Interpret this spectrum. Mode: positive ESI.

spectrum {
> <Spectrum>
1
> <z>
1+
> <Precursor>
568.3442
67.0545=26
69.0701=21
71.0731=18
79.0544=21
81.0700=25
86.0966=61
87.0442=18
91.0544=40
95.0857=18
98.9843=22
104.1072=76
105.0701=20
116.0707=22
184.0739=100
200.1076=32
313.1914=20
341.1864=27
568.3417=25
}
By mass alone: 116.0707 C5H10NO2+, 105.0701 C8H9+, 104.1072 C5H14NO+, 95.0857 C7H11+, 91.0544 C7H7+, 87.0442 C4H7O2+, 86.0966 C5H12N+, 81.0700 C6H9+, 79.0544 C6H7+, 69.0701 C5H9+, 67.0545 C5H7+. Tentative formulas, best first: C27H55NO7PS+, score 0.11. It comes off at 3.7 min. Energy setting: 53.

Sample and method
Organism listed for the study: Mus musculus
MS platform: Thermo Q Exactive Orbitrap
Study design: Germ-free NOD mice were colonized with stool microbiota from human trial participants who did or did not respond to short-chain fatty acid biotherapy. Stool metabolomes of the pups were compared between mice receiving responder and non-responder microbiota.
Run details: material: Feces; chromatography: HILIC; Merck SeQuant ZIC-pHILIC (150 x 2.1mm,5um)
Title: Human to mouse microbiota transfer model demonstrates disease-modifying effects of the short-chain fatty acid biotherapy modified microbiota
